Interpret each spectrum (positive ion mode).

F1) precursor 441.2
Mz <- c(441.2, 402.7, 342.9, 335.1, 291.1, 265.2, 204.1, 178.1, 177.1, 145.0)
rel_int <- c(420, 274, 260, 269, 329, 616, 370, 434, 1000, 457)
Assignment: Likely Diferuloyl putrescine, COc1cc(C=CC(=O)NCCCCNC(=O)C=Cc2ccc(O)c(OC)c2)ccc1O or a close isomer (C24H28N2O6, [M+H]+). Eluted at 18.3 min.

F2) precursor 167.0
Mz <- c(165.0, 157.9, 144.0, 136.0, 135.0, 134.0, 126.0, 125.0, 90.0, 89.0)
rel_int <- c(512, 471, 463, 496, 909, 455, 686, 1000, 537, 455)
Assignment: Reads as inorganic or metal-containing ion. Eluted at 12.1 min.

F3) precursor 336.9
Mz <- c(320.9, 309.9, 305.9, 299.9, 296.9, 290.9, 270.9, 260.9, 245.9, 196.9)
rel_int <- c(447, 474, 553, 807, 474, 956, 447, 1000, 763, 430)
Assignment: Reads as inorganic or metal-containing ion. Eluted at 12.0 min.

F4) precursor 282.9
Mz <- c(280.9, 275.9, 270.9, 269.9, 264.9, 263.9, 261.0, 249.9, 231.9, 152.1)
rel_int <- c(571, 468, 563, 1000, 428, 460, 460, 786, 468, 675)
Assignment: Reads as inorganic or metal-containing ion. Eluted at 12.3 min.

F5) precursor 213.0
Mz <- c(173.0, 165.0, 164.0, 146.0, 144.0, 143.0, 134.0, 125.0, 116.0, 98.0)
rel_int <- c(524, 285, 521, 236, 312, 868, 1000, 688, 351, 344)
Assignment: Reads as inorganic or metal-containing ion. Eluted at 12.4 min.

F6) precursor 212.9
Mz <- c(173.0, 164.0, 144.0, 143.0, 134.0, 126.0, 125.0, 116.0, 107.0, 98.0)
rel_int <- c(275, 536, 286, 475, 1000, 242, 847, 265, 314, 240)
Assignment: Reads as inorganic or metal-containing ion. Eluted at 12.0 min.

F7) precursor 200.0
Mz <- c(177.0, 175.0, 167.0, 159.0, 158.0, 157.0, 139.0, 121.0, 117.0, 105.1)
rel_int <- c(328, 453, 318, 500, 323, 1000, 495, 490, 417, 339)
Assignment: Reads as inorganic or metal-containing ion. Eluted at 19.2 min.

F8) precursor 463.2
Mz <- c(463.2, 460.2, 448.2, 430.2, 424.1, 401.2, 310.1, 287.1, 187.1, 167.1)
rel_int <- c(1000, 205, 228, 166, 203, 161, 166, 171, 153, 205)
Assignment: [M+Na]+ of C24H28N2O6; a weak lead is Diferuloyl putrescine, COc1cc(C=CC(=O)NCCCCNC(=O)C=Cc2ccc(O)c(OC)c2)ccc1O or something close to it. Another ion of the same compound would help confirm this. Eluted at 18.2 min.

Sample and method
Acquired on: maXis
This injection: dose: 10 mg per 100 uL; material: plant feed; run type: medium control
Dataset: Autism MIA mouse model 20140808
Keywords: proteomics
